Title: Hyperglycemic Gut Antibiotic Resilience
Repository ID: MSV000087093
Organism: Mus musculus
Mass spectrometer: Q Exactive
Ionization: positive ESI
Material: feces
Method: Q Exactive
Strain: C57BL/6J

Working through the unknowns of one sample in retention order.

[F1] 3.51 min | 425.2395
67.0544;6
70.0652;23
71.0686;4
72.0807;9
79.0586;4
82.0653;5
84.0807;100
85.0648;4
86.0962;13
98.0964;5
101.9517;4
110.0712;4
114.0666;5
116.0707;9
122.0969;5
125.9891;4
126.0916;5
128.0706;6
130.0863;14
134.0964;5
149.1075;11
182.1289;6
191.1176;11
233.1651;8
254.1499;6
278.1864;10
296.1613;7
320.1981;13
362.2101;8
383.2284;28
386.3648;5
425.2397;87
Ion C20H33N4O6+, likely [M+H]+ of C20H32N4O6; structure open. Class: Carboxylic acids and derivatives.
Peak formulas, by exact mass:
  67.0544 = C5H7+
  70.0652 = C4H8N+
  72.0807 = C4H10N+
  82.0653 = C5H8N+
  84.0807 = C5H10N+
  85.0648 = C5H9O+
  86.0962 = C5H12N+
  98.0964 = C6H12N+
  110.0712 = C5H8N3+
  114.0666 = C4H8N3O+
  116.0707 = C5H10NO2+
  122.0969 = C8H12N+
  126.0916 = C7H12NO+
  128.0706 = C6H10NO2+
  130.0863 = C6H12NO2+
  134.0964 = C9H12N+
  149.1075 = C9H13N2+
  182.1289 = C9H16N3O+
  191.1176 = C11H15N2O+
  233.1651 = C14H21N2O+ loss of C6H12N2O5
  254.1499 = C12H20N3O3+ loss of C8H13NO3
  278.1864 = C15H24N3O2+ loss of C5H9NO4
  296.1613 = C14H22N3O4+ loss of C6H11NO2
  383.2284 = C18H31N4O5+ loss of C2H2O
  425.2397 = precursor

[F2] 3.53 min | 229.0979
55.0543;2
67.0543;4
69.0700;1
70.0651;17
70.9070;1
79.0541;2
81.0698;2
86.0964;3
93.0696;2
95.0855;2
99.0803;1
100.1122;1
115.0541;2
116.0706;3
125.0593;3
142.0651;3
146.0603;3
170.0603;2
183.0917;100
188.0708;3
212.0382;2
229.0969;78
Ion formula probably C13H13N2O2+.
Peak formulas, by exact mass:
  70.0651 = C4H8N+ loss of C9H5NO2
  183.0917 = C12H11N2+ loss of CH2O2
  229.0969 = precursor
Candidates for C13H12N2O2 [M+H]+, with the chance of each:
  32% CC1=NC(C(=O)O)Cc2c1[nH]c1ccccc21
  68% other

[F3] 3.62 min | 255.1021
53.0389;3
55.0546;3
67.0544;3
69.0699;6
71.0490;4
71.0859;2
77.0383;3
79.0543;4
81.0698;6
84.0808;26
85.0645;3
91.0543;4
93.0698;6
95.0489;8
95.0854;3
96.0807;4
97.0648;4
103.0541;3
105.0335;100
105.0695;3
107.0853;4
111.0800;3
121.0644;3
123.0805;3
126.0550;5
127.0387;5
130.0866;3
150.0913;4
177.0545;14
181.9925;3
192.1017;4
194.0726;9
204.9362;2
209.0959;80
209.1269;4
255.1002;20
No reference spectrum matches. No formula scored well. Precursor loses CH2O2 to 209.0959, C6H6 to 177.0545. Fragments with one fitting formula: 93.0698 C7H9+, 84.0808 C5H10N+, 81.0698 C6H9+, 69.0699 C5H9+.
